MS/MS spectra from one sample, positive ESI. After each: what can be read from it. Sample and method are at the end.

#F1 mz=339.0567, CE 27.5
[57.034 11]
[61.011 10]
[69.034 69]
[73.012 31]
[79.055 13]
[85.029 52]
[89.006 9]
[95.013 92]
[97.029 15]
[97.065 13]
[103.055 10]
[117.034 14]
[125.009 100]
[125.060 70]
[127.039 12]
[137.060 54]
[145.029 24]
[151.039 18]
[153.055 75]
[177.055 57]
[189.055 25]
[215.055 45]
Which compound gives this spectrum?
Reads as metal adduct ion.

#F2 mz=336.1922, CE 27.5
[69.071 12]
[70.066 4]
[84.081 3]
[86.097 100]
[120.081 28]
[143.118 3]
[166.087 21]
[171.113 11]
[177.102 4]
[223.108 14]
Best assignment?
Assigned ions: 166.087 C9H12NO2+, 120.081 C8H10N+, 86.097 C5H12N+. Tentatively Ile-Gly-Phe, CCC(C)C(N)C(=O)NCC(=O)NC(Cc1ccccc1)C(=O)O or a related isomer (C17H25N3O4, [M+H]+). Class: Polypeptides.
Chance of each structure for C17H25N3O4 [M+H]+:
- Ile-Gly-Phe, CCC(C)C(N)C(=O)NCC(=O)NC(Cc1ccccc1)C(=O)O (0.60)
- Leu-Gly-Phe, CC(C)CC(N)C(=O)NCC(=O)NC(Cc1ccccc1)C(=O)O (0.15)
- other (0.25)

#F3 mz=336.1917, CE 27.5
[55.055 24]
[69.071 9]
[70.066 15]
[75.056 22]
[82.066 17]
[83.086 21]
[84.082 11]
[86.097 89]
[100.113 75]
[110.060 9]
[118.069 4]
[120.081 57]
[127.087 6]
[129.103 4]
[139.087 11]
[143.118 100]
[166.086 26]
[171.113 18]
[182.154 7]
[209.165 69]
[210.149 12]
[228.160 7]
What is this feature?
Assigned ions: 143.118 C7H15N2O+, 100.113 C6H14N+, 86.097 C5H12N+. Ion C17H26N3O4+, likely [M+H]+ of C17H25N3O4; structure open.
Chance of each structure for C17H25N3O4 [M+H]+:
- Gly-Leu-Phe, CC(C)CC(NC(=O)CN)C(=O)NC(Cc1ccccc1)C(=O)O (0.38)
- Leu-Gly-Phe, CC(C)CC(N)C(=O)NCC(=O)NC(Cc1ccccc1)C(=O)O (0.12)
- Gly-Ile-Phe, CCC(C)C(NC(=O)CN)C(=O)NC(Cc1ccccc1)C(=O)O (0.06)
- other (0.44)

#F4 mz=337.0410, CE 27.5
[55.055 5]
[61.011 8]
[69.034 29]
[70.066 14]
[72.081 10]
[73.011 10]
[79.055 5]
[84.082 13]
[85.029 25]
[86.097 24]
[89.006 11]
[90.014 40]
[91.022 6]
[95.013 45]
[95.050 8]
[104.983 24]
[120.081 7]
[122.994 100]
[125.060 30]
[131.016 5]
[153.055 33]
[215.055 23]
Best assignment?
By mass alone: 125.060 C7H9O2+, 120.081 C8H10N+, 95.050 C6H7O+, 86.097 C5H12N+. Often a marker: 86.097 (leucine or isoleucine immonium); isomers are possible.

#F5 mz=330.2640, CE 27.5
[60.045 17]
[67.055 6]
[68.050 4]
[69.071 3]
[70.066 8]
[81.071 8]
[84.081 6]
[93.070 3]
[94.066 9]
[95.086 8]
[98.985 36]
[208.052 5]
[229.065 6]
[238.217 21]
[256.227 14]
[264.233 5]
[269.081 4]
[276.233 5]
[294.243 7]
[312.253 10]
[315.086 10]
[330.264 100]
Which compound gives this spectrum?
Precursor loses H2O to 312.253, 2 H2O to 294.243, 3 H2O to 276.233. Assigned ions: 312.253 C18H34NO3+, 256.227 C15H30NO2+, 238.217 C15H28NO+, 60.045 C2H6NO+. Ion C18H36NO4+, likely [M+H]+ of C18H35NO4; structure open.

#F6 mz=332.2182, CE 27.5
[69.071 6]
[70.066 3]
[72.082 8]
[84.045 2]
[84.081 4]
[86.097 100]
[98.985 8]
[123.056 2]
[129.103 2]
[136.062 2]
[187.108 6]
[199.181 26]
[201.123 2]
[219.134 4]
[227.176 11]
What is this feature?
Ion C15H30N3O5+, likely [M+H]+ of C15H29N3O5; structure open. Class: Polypeptides.
Chance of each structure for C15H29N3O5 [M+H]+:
- Ile-Ile-Ser, CCC(C)C(N)C(=O)NC(C(=O)NC(CO)C(=O)O)C(C)CC (0.09)
- Ile-Leu-Ser, CCC(C)C(N)C(=O)NC(CC(C)C)C(=O)NC(CO)C(=O)O (0.08)
- Leu-Ile-Ser, CCC(C)C(NC(=O)C(N)CC(C)C)C(=O)NC(CO)C(=O)O (0.07)
- Leu-Leu-Ser, CC(C)CC(N)C(=O)NC(CC(C)C)C(=O)NC(CO)C(=O)O (0.05)
- other (0.71)

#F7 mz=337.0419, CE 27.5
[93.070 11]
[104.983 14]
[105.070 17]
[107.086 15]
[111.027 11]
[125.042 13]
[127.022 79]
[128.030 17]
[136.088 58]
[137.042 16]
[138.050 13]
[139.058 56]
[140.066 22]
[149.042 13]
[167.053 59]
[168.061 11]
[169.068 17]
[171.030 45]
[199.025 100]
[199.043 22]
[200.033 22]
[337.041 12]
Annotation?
By mass alone: 107.086 C8H11+, 105.070 C8H9+, 93.070 C7H9+.

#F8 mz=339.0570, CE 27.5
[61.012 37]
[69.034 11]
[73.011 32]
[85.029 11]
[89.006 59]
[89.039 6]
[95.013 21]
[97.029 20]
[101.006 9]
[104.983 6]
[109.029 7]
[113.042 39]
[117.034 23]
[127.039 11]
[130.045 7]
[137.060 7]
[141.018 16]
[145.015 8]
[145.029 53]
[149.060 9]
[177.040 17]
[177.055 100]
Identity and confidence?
By mass alone: 141.018 C6H5O4+, 127.039 C6H7O3+, 97.029 C5H5O2+, 95.013 C5H3O2+, 85.029 C4H5O2+.

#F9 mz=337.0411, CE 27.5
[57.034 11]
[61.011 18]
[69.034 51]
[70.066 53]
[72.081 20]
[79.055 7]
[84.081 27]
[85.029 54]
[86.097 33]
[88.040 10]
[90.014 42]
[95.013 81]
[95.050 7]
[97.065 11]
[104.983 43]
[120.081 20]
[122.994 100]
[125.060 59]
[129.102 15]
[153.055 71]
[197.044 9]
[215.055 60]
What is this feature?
By mass alone: 125.060 C7H9O2+, 120.081 C8H10N+, 95.013 C5H3O2+, 86.097 C5H12N+, 84.081 C5H10N+. Often a marker: 120.081 (phenylalanine immonium), 86.097 (leucine or isoleucine immonium), 84.081 (lysine or pipecolate immonium); isomers are possible.

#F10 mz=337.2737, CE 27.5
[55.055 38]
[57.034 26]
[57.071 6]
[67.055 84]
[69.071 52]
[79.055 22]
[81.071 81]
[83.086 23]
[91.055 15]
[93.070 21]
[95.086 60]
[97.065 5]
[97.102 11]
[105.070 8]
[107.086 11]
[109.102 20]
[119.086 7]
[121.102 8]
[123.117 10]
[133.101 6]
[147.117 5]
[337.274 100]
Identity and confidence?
Fragments: 95.086 C7H11+, 81.071 C6H9+, 69.071 C5H9+, 67.055 C5H7+. Likely the lipid MG 18:2 (C21H38O4, [M+H-H2O]+).

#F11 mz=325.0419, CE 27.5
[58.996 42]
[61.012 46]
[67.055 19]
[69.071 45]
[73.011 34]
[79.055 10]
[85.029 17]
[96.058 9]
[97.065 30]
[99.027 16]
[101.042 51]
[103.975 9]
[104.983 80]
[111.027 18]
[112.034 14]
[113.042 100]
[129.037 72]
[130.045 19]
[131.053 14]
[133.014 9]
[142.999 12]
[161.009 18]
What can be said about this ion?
By mass alone: 97.065 C6H9O+.

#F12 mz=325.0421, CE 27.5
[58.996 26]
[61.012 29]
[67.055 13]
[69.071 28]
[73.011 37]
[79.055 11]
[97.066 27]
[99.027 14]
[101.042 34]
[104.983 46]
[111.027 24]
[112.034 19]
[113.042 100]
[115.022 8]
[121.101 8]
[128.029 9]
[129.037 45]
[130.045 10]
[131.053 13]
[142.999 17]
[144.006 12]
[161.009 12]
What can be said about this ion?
By mass alone: 121.101 C9H13+. Tentative formulas, best first: C12H13N4O3S2+ 0.08.

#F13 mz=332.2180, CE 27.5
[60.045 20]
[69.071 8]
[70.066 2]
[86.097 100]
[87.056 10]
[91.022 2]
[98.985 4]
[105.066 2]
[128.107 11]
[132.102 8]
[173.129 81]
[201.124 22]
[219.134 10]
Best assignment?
Main product ions: 201.124 C9H17N2O3+, 173.129 C8H17N2O2+, 86.097 C5H12N+. Tentatively Ser-Ile-Leu, CCC(C)C(NC(=O)C(N)CO)C(=O)NC(CC(C)C)C(=O)O or a related isomer (C15H29N3O5, [M+H]+). Class: Carboxylic acids and derivatives.
Chance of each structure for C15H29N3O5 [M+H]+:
- Ser-Ile-Ile, CCC(C)C(NC(=O)C(NC(=O)C(N)CO)C(C)CC)C(=O)O (0.16)
- Ser-Ile-Leu, CCC(C)C(NC(=O)C(N)CO)C(=O)NC(CC(C)C)C(=O)O (0.10)
- Ser-Leu-Leu, CC(C)CC(NC(=O)C(CC(C)C)NC(=O)C(N)CO)C(=O)O (0.04)
- Ser-Leu-Ile, CCC(C)C(NC(=O)C(CC(C)C)NC(=O)C(N)CO)C(=O)O (0.04)
- other (0.66)

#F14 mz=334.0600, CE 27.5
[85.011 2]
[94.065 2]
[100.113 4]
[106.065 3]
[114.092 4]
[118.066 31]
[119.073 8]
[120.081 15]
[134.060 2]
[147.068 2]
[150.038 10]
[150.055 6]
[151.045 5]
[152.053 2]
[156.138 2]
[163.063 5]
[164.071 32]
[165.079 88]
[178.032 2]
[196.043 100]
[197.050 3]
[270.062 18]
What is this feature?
By mass alone: 120.081 C8H10N+, 118.066 C8H8N+. Tentative formulas, best first: C12H16NO8S+ 0.35.

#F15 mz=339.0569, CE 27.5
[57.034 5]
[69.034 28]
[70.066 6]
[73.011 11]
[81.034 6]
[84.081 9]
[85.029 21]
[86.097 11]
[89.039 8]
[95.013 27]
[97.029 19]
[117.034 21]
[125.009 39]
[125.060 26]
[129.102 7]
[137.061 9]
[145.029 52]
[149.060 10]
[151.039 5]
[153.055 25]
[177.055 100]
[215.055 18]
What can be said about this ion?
Reads as metal adduct ion.

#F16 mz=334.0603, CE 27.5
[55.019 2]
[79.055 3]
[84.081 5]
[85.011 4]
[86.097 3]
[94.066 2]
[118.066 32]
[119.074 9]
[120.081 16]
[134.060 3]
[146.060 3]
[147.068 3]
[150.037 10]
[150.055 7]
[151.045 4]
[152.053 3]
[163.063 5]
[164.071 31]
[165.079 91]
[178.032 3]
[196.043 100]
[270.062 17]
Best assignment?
By mass alone: 120.081 C8H10N+, 118.066 C8H8N+. Often a marker: 120.081 (phenylalanine immonium); isomers are possible.

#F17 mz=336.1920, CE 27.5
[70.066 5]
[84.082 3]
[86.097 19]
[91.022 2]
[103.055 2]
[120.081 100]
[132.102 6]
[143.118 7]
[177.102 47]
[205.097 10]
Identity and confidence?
Main product ions: 177.102 C10H13N2O+, 120.081 C8H10N+, 86.097 C5H12N+. Ion C17H26N3O4+, likely [M+H]+ of C17H25N3O4; structure open.
Chance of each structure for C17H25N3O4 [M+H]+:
- Gly-Phe-Leu, CC(C)CC(NC(=O)C(Cc1ccccc1)NC(=O)CN)C(=O)O (0.20)
- Gly-Phe-Ile, CCC(C)C(NC(=O)C(Cc1ccccc1)NC(=O)CN)C(=O)O (0.06)
- Phe-Gly-Leu, CC(C)CC(NC(=O)CNC(=O)C(N)Cc1ccccc1)C(=O)O (0.03)
- other (0.71)

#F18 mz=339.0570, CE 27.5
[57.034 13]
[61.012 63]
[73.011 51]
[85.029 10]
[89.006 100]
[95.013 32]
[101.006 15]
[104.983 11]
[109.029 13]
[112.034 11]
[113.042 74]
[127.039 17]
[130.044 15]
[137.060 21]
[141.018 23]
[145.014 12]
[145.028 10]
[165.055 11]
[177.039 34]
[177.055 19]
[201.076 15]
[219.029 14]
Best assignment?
By mass alone: 141.018 C6H5O4+, 137.060 C8H9O2+, 127.039 C6H7O3+, 109.029 C6H5O2+, 95.013 C5H3O2+.

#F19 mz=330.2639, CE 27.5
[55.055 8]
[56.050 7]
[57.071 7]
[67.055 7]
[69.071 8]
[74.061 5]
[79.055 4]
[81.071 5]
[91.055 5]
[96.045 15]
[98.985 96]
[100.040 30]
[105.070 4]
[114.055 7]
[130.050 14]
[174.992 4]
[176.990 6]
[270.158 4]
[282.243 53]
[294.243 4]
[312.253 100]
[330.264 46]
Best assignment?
Precursor loses H2O to 312.253. Assigned ions: 312.253 C18H34NO3+, 282.243 C17H32NO2+, 100.040 C4H6NO2+. Ion C18H36NO4+, likely [M+H]+ of C18H35NO4; structure open.

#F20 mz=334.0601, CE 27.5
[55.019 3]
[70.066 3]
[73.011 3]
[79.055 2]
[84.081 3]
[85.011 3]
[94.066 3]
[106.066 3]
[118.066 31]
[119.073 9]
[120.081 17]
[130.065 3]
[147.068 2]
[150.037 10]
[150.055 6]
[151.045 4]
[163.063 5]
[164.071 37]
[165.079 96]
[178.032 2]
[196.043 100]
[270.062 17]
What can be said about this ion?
By mass alone: 120.081 C8H10N+, 118.066 C8H8N+. Often a marker: 120.081 (phenylalanine immonium); isomers are possible. Tentative formulas, best first: C12H16NO8S+ 0.29.

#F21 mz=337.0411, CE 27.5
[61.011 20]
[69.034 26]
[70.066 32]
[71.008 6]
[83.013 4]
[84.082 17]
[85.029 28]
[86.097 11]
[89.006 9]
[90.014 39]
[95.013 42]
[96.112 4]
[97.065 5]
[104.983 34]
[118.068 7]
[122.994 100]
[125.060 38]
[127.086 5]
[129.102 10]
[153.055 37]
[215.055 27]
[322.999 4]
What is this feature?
By mass alone: 129.102 C6H13N2O+, 125.060 C7H9O2+, 95.013 C5H3O2+, 85.029 C4H5O2+.

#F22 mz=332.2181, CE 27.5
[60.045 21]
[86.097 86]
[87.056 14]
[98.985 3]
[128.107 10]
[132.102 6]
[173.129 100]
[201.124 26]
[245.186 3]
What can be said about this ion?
Assigned ions: 201.124 C9H17N2O3+, 173.129 C8H17N2O2+, 128.107 C7H14NO+, 87.056 C3H7N2O+, 86.097 C5H12N+, 60.045 C2H6NO+. Tentatively Ser-Ile-Leu, CCC(C)C(NC(=O)C(N)CO)C(=O)NC(CC(C)C)C(=O)O or a related isomer (C15H29N3O5, [M+H]+). Class: Carboxylic acids and derivatives.
Chance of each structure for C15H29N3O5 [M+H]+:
- Ser-Ile-Ile, CCC(C)C(NC(=O)C(NC(=O)C(N)CO)C(C)CC)C(=O)O (0.16)
- Ser-Ile-Leu, CCC(C)C(NC(=O)C(N)CO)C(=O)NC(CC(C)C)C(=O)O (0.10)
- Ser-Leu-Leu, CC(C)CC(NC(=O)C(CC(C)C)NC(=O)C(N)CO)C(=O)O (0.04)
- Ser-Leu-Ile, CCC(C)C(NC(=O)C(CC(C)C)NC(=O)C(N)CO)C(=O)O (0.04)
- other (0.66)

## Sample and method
Study organism: Allium macrostemon
Acquired on: Q Exactive
Project: Reference metabolome of Allium macrostemon, several tissues, redundant spectra removed
